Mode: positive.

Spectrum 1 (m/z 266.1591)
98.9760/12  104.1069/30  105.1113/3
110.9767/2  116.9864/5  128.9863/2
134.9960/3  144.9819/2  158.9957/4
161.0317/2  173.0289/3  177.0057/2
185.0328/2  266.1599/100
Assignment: Tentatively C[N+](C)(C)CCOC1OC(CO)C(O)C(O)C1O or a related isomer (C11H24NO6, [M]+). (p = 0.51). Elutes at 13 s.
Annotated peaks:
  266.1599 precursor
  104.1069 C5H14NO+ (loss of C6H10O5)
Possible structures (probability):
  C[N+](C)(C)CCOC1OC(CO)C(O)C(O)C1O as [M]+, p=0.39
  5-aminopentyl beta-mannopyranoside, NCCCCCOC1OC(CO)C(O)C(O)C1O as [M+H]+, p=0.06
  none of these, p=0.55

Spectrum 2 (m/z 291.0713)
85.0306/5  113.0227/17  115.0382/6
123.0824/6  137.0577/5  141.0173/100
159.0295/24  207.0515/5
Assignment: Mass differences fit C5H8O4 to 159.0295. Low-mass fragments fit 115.0382 C5H7O3+, 113.0227 C5H5O3+. Tentative formulas, best first: C12H11N4O5+ (score 0.13, explains 85%). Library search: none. Elutes at 28 s.

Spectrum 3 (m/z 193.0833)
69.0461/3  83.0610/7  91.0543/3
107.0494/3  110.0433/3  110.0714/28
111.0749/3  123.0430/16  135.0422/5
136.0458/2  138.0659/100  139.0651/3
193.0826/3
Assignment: Tentative composition C7H9N6O+. This ion alone may not settle the call. (p = 0.65). Elutes at 36 s.
Annotated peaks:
  193.0826 precursor
  138.0659 C6H8N3O+ (loss of CHN3)
  123.0430 C5H5N3O+•
  110.0714 C5H8N3+ (loss of C2HN3O)
  83.0610 C4H7N2+ (loss of C3H2N4O)

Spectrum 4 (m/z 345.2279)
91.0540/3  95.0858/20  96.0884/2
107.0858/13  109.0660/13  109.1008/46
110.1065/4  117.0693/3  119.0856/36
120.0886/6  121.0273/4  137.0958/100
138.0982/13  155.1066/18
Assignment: Low-mass fragments fit 155.1066 C9H15O2+, 119.0856 C9H11+, 109.1008 C8H13+, 107.0858 C8H11+, 95.0858 C7H11+. Tentative formulas, best first: C19H29N4O2+ (score 0.50, explains 78%); C18H33O6+ (score 0.35, explains 70%). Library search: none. Elutes at 70 s.

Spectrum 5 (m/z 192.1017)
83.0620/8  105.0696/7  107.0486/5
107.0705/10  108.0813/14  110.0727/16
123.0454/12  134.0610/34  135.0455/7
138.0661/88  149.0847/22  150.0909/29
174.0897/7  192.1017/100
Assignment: Tentative composition C11H14NO2+. The call may need more than this one scan. Elutes at 163 s.

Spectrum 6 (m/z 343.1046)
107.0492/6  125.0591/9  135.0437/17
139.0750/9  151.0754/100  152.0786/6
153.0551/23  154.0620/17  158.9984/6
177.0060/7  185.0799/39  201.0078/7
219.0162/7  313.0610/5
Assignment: Low-mass fragments fit 153.0551 C8H9O3+, 107.0492 C7H7O+. Formula: undetermined. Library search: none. Elutes at 176 s.

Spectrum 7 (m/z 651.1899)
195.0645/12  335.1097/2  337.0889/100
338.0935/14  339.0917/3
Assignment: Tentative composition C28H36NaO16+. (p = 0.82). Elutes at 194 s.
Annotated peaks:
  337.0889 C14H18NaO8+
  195.0645 C10H11O4+

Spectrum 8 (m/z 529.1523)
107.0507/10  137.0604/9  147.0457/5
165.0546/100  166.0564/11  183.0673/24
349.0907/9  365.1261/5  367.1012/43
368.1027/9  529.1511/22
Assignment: Tentative composition C21H30NaO14+. (p = 0.85). Elutes at 199 s.
Annotated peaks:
  529.1511 precursor
  349.0907 C15H18NaO8+ (loss of C6H12O6)
  165.0546 C9H9O3+
  137.0604 C8H9O2+

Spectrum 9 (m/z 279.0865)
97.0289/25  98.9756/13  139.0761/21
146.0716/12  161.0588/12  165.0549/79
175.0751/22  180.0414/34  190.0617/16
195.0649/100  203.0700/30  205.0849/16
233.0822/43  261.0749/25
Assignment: C14H15O6+; most likely C14H14O6 as [M+H]+. No structure assigned. (p = 0.74). Elutes at 200 s.
Annotated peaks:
  261.0749 C14H13O5+ (loss of H2O)
  205.0849 C12H13O3+ (loss of C2H2O3)
  203.0700 C12H11O3+ (loss of C2H4O3)
  195.0649 C10H11O4+ (loss of C4H4O2)
  190.0617 C11H10O3+•
  180.0414 C9H8O4+•
  175.0751 C11H11O2+ (loss of C3H4O4)
  165.0549 C9H9O3+ (loss of C5H6O3)
  161.0588 C10H9O2+ (loss of C4H6O4)
  139.0761 C8H11O2+ (loss of C6H4O4)
  97.0289 C5H5O2+ (loss of C9H10O4)

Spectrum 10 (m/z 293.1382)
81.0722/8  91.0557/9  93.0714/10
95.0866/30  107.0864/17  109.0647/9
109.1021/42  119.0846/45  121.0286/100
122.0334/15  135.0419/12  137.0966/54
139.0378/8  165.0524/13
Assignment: Low-mass fragments fit 137.0966 C9H13O+, 109.0647 C7H9O+. Formula: undetermined. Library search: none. Elutes at 215 s.

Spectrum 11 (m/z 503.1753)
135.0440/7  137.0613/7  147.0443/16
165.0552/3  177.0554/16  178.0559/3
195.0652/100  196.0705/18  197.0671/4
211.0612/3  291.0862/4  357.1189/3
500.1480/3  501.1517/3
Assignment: C22H31O13+; most likely C22H30O13 as [M+H]+. No structure assigned. (p = 0.87). Elutes at 216 s.
Annotated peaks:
  291.0862 C15H15O6+
  195.0652 C10H11O4+
  177.0554 C10H9O3+
  147.0443 C9H7O2+
  135.0440 C8H7O2+
Possible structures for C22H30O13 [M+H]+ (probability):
  C=CC1C2=CCOC(=O)C2=COC1OC1OC(COC2OC(C)C(O)C(O)C2O)C(O)C(O)C1O (in silico), p=0.20
  Clemomandshuricoside B, COc1cc(C=CC(=O)OC2OC(COC3OC(C)C(O)C(O)C3O)C(O)C(O)C2O)ccc1O, p=0.05
  none of these, p=0.75

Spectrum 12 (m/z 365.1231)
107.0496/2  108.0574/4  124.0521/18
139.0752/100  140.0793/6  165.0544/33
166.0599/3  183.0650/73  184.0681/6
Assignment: Tentative composition C18H21O8+. (p = 0.74). Elutes at 217 s.
Annotated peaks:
  183.0650 C9H11O4+ (loss of C9H10O4)
  165.0544 C9H9O3+
  139.0752 C8H11O2+
  124.0521 C7H8O2+•

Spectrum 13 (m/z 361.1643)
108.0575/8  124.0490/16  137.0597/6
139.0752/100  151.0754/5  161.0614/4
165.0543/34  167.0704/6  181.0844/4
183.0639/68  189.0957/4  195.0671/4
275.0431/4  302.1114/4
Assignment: C20H25O6+; most likely C20H24O6 as [M+H]+. No structure assigned. (p = 0.76). Elutes at 218 s.
Annotated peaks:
  167.0704 C9H11O3+ (loss of C11H14O3)
  165.0543 C9H9O3+ (loss of C11H16O3)
  151.0754 C9H11O2+
  139.0752 C8H11O2+
  137.0597 C8H9O2+

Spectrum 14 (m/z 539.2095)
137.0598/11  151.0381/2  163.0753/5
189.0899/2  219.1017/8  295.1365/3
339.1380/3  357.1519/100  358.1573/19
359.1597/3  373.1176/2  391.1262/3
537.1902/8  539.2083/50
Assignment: C24H36NaO12+; most likely C24H36O12 as [M+Na]+. No structure assigned. (p = 0.70). Elutes at 220 s.
Annotated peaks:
  539.2083 precursor
  357.1519 C15H26NaO8+ (loss of C9H10O4)
  219.1017 C13H15O3+
  163.0753 C10H11O2+
  137.0598 C8H9O2+

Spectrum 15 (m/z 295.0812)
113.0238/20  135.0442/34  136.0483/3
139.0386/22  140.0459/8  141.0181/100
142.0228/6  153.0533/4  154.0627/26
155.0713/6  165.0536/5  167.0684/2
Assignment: Mass differences fit C2H8NO4P to 154.0627. Low-mass fragments fit 113.0238 C5H5O3+. Formula: undetermined. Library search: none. Elutes at 223 s.

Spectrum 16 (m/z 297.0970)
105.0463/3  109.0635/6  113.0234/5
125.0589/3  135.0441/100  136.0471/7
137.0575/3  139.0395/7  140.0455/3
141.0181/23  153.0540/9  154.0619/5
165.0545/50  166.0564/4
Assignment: Tentative composition C14H17O7+. (p = 0.59). Elutes at 225 s.
Annotated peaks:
  165.0545 C9H9O3+ (loss of C5H8O4)
  153.0540 C8H9O3+ (loss of C6H8O4)
  141.0181 C6H5O4+ (loss of C8H12O3)
  139.0395 C7H7O3+ (loss of C7H10O4)
  135.0441 C8H7O2+ (loss of C6H10O5)
  113.0234 C5H5O3+ (loss of C9H12O4)

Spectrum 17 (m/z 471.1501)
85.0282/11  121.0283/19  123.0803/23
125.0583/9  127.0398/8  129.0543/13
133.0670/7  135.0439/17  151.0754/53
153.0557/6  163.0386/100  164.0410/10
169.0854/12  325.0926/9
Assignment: C21H27O12+; most likely C21H26O12 as [M+H]+. No structure assigned. (p = 0.77). Elutes at 232 s.
Annotated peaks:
  325.0926 C15H17O8+ (loss of C6H10O4)
  169.0854 C9H13O3+
  163.0386 C9H7O3+
  151.0754 C9H11O2+
  135.0439 C8H7O2+
  129.0543 C6H9O3+
  127.0398 C6H7O3+
  123.0803 C8H11O+
  121.0283 C7H5O2+
  85.0282 C4H5O2+

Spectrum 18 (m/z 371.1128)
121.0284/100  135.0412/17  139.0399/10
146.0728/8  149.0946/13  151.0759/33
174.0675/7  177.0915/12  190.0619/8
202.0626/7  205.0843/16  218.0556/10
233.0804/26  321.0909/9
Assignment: Tentative composition C20H19O7+. (p = 0.80). Elutes at 237 s.
Annotated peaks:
  233.0804 C13H13O4+ (loss of C7H6O3)
  177.0915 C11H13O2+ (loss of C9H6O5)
  151.0759 C9H11O2+
  139.0399 C7H7O3+
  121.0284 C7H5O2+

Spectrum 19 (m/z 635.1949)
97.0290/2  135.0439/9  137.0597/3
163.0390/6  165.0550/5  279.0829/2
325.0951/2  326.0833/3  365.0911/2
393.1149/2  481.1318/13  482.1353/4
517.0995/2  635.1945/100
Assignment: C28H36NaO15+; most likely C28H36O15 as [M+Na]+. No structure assigned. (p = 0.89). Elutes at 237 s.
Annotated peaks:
  635.1945 precursor
  393.1149 C17H22NaO9+
  365.0911 C10H21O14+
  279.0829 C12H16NaO6+
  165.0550 C9H9O3+
  163.0390 C9H7O3+
  137.0597 C8H9O2+
  135.0439 C8H7O2+
  97.0290 C5H5O2+

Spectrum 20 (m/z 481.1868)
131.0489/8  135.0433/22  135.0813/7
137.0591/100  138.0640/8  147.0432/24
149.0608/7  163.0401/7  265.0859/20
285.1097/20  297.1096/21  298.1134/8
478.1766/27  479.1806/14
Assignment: Tentative composition C27H29O8+. A better scan would help confirm this. (p = 0.83). Elutes at 240 s.
Annotated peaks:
  265.0859 C17H13O3+
  147.0432 C9H7O2+
  137.0591 C8H9O2+
  135.0813 C9H11O+
  135.0433 C8H7O2+
  131.0489 C9H7O+

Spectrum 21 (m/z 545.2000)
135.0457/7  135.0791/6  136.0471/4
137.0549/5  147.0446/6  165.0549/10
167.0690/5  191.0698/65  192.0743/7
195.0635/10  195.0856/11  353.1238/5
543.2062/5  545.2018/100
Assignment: Tentative composition C26H34NaO11+. (p = 0.80). Elutes at 241 s.
Annotated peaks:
  545.2018 precursor
  353.1238 C17H21O8+ (loss of C9H13NaO3)
  195.0856 C7H15O6+
  195.0635 C8H12NaO4+
  191.0698 C11H11O3+
  165.0549 C9H9O3+
  147.0446 C9H7O2+

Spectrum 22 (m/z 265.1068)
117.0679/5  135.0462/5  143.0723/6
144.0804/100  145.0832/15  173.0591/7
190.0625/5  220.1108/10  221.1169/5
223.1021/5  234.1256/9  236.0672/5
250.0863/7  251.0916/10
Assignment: The ion is C14H17O5+. A better scan would help confirm this. Some main peaks are unassigned, so the spectrum may be mixed. Elutes at 242 s.

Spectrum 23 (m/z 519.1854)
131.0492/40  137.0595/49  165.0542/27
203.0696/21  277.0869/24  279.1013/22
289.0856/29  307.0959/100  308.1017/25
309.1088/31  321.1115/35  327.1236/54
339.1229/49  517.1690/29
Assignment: Tentatively COc1cc(C2Oc3c(OC)cc(C=CC=O)cc3C2COC2OC(CO)C(O)C(O)C2O)ccc1O or a related isomer (C26H30O11, [M+H]+). Class: 2-arylbenzofuran flavonoids. (p = 0.51). Elutes at 243 s.
Annotated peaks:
  339.1229 C20H19O5+ (loss of C6H12O6)
  327.1236 C19H19O5+ (loss of C7H12O6)
  321.1115 C20H17O4+ (loss of C6H14O7)
  307.0959 C19H15O4+
  279.1013 C18H15O3+
  277.0869 C18H13O3+
  203.0696 C12H11O3+
  165.0542 C9H9O3+
  137.0595 C8H9O2+
  131.0492 C9H7O+
Possible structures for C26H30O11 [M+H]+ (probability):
  COc1cc(C2Oc3c(OC)cc(C=CC=O)cc3C2COC2OC(CO)C(O)C(O)C2O)ccc1O, p=0.19
  none of these, p=0.81

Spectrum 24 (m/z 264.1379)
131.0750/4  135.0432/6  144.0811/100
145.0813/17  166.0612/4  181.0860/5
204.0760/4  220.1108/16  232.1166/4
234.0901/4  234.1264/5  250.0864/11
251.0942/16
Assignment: Low-mass fragments fit 144.0811 C10H10N+. Tentative formulas, best first: C18H18NO+ (score 0.15, explains 24%). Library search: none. Elutes at 244 s.

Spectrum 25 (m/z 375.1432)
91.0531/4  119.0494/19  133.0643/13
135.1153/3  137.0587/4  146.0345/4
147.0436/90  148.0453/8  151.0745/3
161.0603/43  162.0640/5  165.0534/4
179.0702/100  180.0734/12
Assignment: C20H23O7+; most likely C20H22O7 as [M+H]+. No structure assigned. (p = 0.75). Elutes at 244 s.
Annotated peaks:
  179.0702 C10H11O3+ (loss of C10H12O4)
  161.0603 C10H9O2+
  147.0436 C9H7O2+
  137.0587 C8H9O2+
  133.0643 C9H9O+
  119.0494 C8H7O+
Possible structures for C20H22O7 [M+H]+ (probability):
  Erythro-Guaiacylglycerol-beta-coniferyl aldehyde ether, COc1cc(C(O)C(CO)Oc2ccc(C=CC=O)cc2OC)ccc1O, p=0.21
  COc1cc(C(O)C(O)COc2ccc(C=CC=O)cc2OC)ccc1O, p=0.12
  none of these, p=0.67

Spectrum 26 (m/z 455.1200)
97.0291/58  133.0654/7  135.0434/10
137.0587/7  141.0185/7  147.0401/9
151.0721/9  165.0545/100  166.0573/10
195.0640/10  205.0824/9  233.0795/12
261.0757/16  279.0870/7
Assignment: Low-mass fragments fit 141.0185 C6H5O4+, 97.0291 C5H5O2+. Formula: undetermined. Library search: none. Elutes at 250 s.

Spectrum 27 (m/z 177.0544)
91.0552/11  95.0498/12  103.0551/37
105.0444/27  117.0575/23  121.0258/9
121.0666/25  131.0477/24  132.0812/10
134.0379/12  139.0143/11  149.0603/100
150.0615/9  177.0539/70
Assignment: C10H9O3+; most likely C10H8O3 as [M+H]+. No structure assigned. (p = 0.86). Elutes at 252 s.
Annotated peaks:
  177.0539 precursor
  149.0603 C9H9O2+ (loss of CO)
  103.0551 C8H7+ (loss of C2H2O3)
  95.0498 C6H7O+ (loss of C4H2O2)
  91.0552 C7H7+ (loss of C3H2O3)
Possible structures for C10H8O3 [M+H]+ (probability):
  4-Methylumbelliferone, Cc1cc(=O)oc2cc(O)ccc12, p=0.07
  Dictyofuran D, Cc1cc2c(C=O)ccc(O)c2o1, p=0.03
  none of these, p=0.90

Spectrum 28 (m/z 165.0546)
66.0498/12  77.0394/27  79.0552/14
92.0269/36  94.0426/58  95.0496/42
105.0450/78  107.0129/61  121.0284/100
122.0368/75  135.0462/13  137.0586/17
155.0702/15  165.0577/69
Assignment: Mass differences fit CO to 137.0586, C3H2O3 to 79.0552. Low-mass fragments fit 105.0450 C6H5N2+, 95.0496 C6H7O+. Formula: undetermined. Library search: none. Elutes at 253 s.

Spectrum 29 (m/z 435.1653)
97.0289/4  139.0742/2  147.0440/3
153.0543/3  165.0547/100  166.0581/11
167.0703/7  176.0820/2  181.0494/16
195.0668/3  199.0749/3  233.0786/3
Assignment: Tentative composition C22H27O9+. (p = 0.53). Elutes at 253 s.
Annotated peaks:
  181.0494 C9H9O4+
  167.0703 C9H11O3+
  165.0547 C9H9O3+
  97.0289 C5H5O2+

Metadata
Source given for the study: food metagenome
MS platform: maXis
Sample: material: lapacho; method: dilution 5x
Dataset: GFOP - subsets - Qemistree
Accession: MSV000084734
